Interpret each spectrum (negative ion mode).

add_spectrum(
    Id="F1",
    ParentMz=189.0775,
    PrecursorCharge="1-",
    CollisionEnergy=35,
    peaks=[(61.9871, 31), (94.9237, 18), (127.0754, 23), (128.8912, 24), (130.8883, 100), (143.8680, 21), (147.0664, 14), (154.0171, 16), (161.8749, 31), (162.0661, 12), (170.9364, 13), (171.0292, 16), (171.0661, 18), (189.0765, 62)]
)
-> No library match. No formula scored well. Losses from the precursor: H2O to 171.0661, HCN to 162.0661, C2H2O to 147.0664. Small ions: 171.0661 C9H7N4-, 147.0664 C7H7N4-, 127.0754 C7H11O2-. Retention 10.9 min.

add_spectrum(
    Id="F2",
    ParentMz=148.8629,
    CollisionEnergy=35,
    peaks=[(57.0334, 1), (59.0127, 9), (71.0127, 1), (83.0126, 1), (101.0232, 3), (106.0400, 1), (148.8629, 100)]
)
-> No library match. No formula scored well. Retention 10.8 min.

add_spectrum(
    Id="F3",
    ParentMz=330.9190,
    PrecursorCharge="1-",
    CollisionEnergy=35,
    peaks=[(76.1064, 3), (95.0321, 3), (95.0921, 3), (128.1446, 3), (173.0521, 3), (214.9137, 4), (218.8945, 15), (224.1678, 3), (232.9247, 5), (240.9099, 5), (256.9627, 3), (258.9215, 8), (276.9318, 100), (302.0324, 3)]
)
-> Likely inorganic or metal-containing ion. Retention 10.7 min.

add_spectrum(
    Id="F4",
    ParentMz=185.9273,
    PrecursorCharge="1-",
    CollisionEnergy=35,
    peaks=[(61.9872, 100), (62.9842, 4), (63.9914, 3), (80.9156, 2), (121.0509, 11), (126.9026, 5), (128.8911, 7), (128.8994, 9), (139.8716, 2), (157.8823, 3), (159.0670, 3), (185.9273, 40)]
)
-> Likely inorganic or metal-containing ion. Retention 11.2 min.

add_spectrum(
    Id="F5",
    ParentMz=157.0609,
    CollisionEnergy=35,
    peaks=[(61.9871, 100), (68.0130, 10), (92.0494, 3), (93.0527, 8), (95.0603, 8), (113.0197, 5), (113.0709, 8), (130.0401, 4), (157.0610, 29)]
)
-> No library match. No formula scored well. Small ions: 113.0709 C5H9N2O-, 95.0603 C5H7N2-, 68.0130 C3H2NO-. Retention 11.1 min.

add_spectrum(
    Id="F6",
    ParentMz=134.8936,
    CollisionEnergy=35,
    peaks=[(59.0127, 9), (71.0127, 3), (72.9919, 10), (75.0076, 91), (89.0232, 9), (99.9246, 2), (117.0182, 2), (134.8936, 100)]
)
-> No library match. No formula scored well. The spectrum may be mixed. Retention 10.9 min.

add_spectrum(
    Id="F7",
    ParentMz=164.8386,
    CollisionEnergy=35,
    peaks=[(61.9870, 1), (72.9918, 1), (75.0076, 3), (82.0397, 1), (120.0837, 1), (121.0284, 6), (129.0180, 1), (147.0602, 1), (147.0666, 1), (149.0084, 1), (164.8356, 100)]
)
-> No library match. No formula scored well. The spectrum may be mixed. Retention 11.2 min.

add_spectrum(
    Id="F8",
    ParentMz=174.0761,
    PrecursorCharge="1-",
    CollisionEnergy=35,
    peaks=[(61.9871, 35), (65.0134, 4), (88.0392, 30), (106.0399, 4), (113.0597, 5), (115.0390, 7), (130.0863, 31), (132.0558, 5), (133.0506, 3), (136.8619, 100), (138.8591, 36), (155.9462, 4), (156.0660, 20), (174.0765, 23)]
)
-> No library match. No formula scored well. Losses from the precursor: CO2 to 130.0863. Small ions: 130.0863 C6H12NO2-, 115.0390 C5H7O3-, 113.0597 C6H9O2-, 88.0392 C3H6NO2-. Retention 11.0 min.

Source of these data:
Acquired on: Q Exactive
Dose: 90 nM
Method: HILIC negative mode DDA
Time: 24 hours
Treatment: 13C7,15N-labelled homarine
Latitude and longitude as deposited: 48.15 N, 123.01 W
Setting: Puget Sound seawater, 8 m depth, summer
Material: marine particulate matter on filter
Project: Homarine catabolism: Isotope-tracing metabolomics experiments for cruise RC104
